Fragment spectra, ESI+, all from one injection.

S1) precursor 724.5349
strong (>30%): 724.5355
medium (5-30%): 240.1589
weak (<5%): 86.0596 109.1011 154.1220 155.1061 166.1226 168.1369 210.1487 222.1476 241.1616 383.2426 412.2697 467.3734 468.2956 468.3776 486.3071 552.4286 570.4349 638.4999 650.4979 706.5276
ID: Formula candidates: C41H74NO9+, score 0.85. Top candidate: [M+H]+ of C41H73NO9. If C41H74NO9+: fragment formulas: 706.5276 C41H72NO8+, 650.4979 C38H68NO7+, 638.4999 C37H68NO7+, 570.4349 C32H60NO7+, 552.4286 C32H58NO6+, 486.3071 C25H44NO8+, 468.2956 C25H42NO7+, 467.3734 C28H51O5+, 412.2697 C22H38NO6+, 383.2426 C21H35O6+, 240.1589 C13H22NO3+, 222.1476 C13H20NO2+, 210.1487 C12H20NO2+, 166.1226 C10H16NO+, 155.1061 C9H15O2+, 154.1220 C9H16NO+, 109.1011 C8H13+, 86.0596 C4H8NO+. Precursor loses H2O to 706.5276. Eluted at 10.9 min.

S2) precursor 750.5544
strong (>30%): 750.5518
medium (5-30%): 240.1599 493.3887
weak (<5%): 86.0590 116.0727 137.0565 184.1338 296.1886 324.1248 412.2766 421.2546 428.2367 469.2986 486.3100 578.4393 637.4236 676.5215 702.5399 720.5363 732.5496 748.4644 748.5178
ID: By mass alone: 86.0590 C4H8NO+. Eluted at 10.9 min.

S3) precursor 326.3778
strong (>30%): 326.3780 [C22H48N+ (precursor)]
medium (5-30%): 186.2222 [C12H28N+ (loss of C10H20)]
weak (<5%): 137.0951 150.0913 158.0878 283.1817
ID: [M]+ of C22H48N; a weak lead is Didecyl-dimethylammonium, CCCCCCCCCC[N+](C)(C)CCCCCCCCCC or something close to it. Class: Organonitrogen compounds. Eluted at 10.9 min.
Candidates for C22H48N [M]+, with the chance of each: Didecyl-dimethylammonium, CCCCCCCCCC[N+](C)(C)CCCCCCCCCC: 0.68; something else: 0.32

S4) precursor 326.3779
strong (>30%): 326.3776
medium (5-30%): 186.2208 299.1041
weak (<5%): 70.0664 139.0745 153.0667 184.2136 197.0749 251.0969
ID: [M]+ of C22H48N; a weak lead is Didecyl-dimethylammonium, CCCCCCCCCC[N+](C)(C)CCCCCCCCCC or something close to it. Eluted at 10.9 min.

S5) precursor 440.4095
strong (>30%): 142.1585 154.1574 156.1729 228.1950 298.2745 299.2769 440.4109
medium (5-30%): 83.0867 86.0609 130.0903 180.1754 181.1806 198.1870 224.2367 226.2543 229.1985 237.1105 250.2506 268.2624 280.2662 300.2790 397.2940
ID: By mass alone: 142.1585 C9H20N+, 86.0609 C4H8NO+. Eluted at 11.0 min.

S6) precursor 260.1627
strong (>30%): 260.1647 [C16H22NO2+ (precursor)]
medium (5-30%): 146.0608 [C9H8NO+ (loss of C7H14O)] 147.0644 175.0633 [C10H9NO2+•] 176.0637
weak (<5%): 228.0996
ID: Tentatively 2-heptyl-3-hydroxy-4(1H)-Quinolone, CCCCCCCc1nc2ccccc2c(O)c1O (C16H21NO2, [M+H]+). Class: Quinolines and derivatives. Eluted at 11.1 min.
Candidates for C16H21NO2 [M+H]+, with the chance of each: 2-heptyl-3-hydroxy-4(1H)-Quinolone, CCCCCCCc1nc2ccccc2c(O)c1O: 0.58; something else: 0.42

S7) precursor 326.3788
strong (>30%): 326.3781 [C22H48N+ (precursor)]
medium (5-30%): 186.2208 [C12H28N+ (loss of C10H20)]
weak (<5%): 58.0638 125.0196
ID: [M]+ of C22H48N; probably Didecyl-dimethylammonium, CCCCCCCCCC[N+](C)(C)CCCCCCCCCC or a near isomer. Class: Organonitrogen compounds. Eluted at 11.2 min.
Candidates for C22H48N [M]+, with the chance of each: Didecyl-dimethylammonium, CCCCCCCCCC[N+](C)(C)CCCCCCCCCC: 0.88; dimethyl-bis(8-methylnonyl)azanium, CC(C)CCCCCCC[N+](C)(C)CCCCCCCC(C)C: 0.03; something else: 0.09

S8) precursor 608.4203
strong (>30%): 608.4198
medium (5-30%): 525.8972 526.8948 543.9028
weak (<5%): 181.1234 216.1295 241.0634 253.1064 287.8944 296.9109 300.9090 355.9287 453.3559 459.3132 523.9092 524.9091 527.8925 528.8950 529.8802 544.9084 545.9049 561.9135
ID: Best ion formula, uncertain: C36H60NNaO3P+. Another ion of the same compound would help confirm this. Eluted at 11.2 min.

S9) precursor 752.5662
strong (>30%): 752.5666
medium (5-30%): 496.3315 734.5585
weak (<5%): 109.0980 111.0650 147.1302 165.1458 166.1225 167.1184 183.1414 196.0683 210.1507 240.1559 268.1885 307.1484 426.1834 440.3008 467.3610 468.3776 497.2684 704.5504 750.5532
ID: Precursor loses H2O to 734.5585. By mass alone: 167.1184 C9H15N2O+. Eluted at 11.2 min.

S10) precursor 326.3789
strong (>30%): 326.3763 [C22H48N+ (precursor)]
medium (5-30%): 186.2214 [C12H28N+ (loss of C10H20)]
weak (<5%): 123.0417 152.0903 153.0687 187.2248 291.1612 321.9347
ID: [M]+ of C22H48N; a weak lead is Didecyl-dimethylammonium, CCCCCCCCCC[N+](C)(C)CCCCCCCCCC or something close to it. Class: Organonitrogen compounds. Eluted at 11.2 min.
Candidates for C22H48N [M]+, with the chance of each: Didecyl-dimethylammonium, CCCCCCCCCC[N+](C)(C)CCCCCCCCCC: 0.62; something else: 0.38

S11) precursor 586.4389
strong (>30%): 418.2509 [C24H37NO3P+ (loss of C12H24)] 474.3119 [C28H45NO3P+ (loss of C8H16)] 530.3751 [C32H53NO3P+ (loss of C4H8)]
medium (5-30%): 132.0654 169.0880 193.0797 251.0939 362.1870 [C20H29NO3P+] 419.2509 475.3138 476.3445 525.9008 526.8931 527.8950 529.8917 531.3802 546.9045 586.4421 [C36H61NO3P+ (precursor)]
weak (<5%): 137.0913 204.1227 362.1614 547.8926
ID: Ion C36H61NO3P+, likely [M+H]+ of C36H60NO3P; structure open. Class: Benzene and substituted derivatives. A better scan would help confirm this. Eluted at 11.2 min.
Candidates for C36H60NO3P [M+H]+, with the chance of each: CCCCN(CCCC)P(=O)(Oc1ccc(C(C)(C)C)cc1C(C)(C)C)Oc1ccc(C(C)(C)C)cc1C(C)(C)C (in silico): 0.09; CC(C)(C)c1cc(C(C)(C)C)c(OP(N)(=O)Oc2c(C(C)(C)C)cc(C(C)(C)C)cc2C(C)(C)C)c(C(C)(C)C)c1 (in silico): 0.03; something else: 0.88

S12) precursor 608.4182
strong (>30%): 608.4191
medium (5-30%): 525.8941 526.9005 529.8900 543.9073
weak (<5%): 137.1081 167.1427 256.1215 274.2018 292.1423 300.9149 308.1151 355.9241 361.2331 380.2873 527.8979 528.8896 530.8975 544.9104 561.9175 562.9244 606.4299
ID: Best ion formula, uncertain: C36H60NNaO3P+. Another ion of the same compound would help confirm this. Eluted at 11.2 min.

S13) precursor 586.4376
strong (>30%): 474.3109 [C28H45NO3P+ (loss of C8H16)] 475.3164 530.3776 [C32H53NO3P+ (loss of C4H8)]
medium (5-30%): 295.1232 362.1866 [C20H29NO3P+] 363.1927 418.2499 [C24H37NO3P+ (loss of C12H24)] 419.2574 [C24H38NO3P+•] 476.3260 [C28H47NO3P+ (loss of C8H14)] 525.9010 526.8958 529.8937 531.3837 543.9058 559.0375 586.4375 [C36H61NO3P+ (precursor)]
weak (<5%): 99.0440 153.0628 255.2148 263.1985 325.2051 335.3158
ID: Ion C36H61NO3P+, likely [M+H]+ of C36H60NO3P; structure open. Class: Benzene and substituted derivatives. Eluted at 11.2 min.
Candidates for C36H60NO3P [M+H]+, with the chance of each: CCCCN(CCCC)P(=O)(Oc1ccc(C(C)(C)C)cc1C(C)(C)C)Oc1ccc(C(C)(C)C)cc1C(C)(C)C (in silico): 0.11; CC(C)(C)c1cc(C(C)(C)C)c(OP(N)(=O)Oc2c(C(C)(C)C)cc(C(C)(C)C)cc2C(C)(C)C)c(C(C)(C)C)c1 (in silico): 0.03; something else: 0.86

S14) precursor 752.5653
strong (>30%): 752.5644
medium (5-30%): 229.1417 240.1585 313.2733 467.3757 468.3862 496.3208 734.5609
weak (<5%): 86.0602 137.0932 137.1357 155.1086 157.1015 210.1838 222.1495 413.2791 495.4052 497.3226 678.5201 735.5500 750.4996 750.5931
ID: By mass alone: 157.1015 C12H13+, 86.0602 C4H8NO+. Eluted at 11.2 min.

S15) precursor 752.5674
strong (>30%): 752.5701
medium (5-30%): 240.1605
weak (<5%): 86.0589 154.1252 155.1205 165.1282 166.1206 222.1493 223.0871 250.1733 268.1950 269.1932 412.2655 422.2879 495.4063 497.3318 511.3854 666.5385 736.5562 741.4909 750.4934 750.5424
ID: By mass alone: 165.1282 C11H17O+, 86.0589 C4H8NO+. Eluted at 11.3 min.

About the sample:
Acquired on: impact
Study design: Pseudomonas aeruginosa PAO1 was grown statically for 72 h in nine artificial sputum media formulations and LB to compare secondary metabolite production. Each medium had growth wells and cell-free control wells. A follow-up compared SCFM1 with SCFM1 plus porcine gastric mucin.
Setting: static 24-well plate, 37 C
Time: 72 h
Run type: medium control
Medium: Soothill artificial sputum medium
Dataset: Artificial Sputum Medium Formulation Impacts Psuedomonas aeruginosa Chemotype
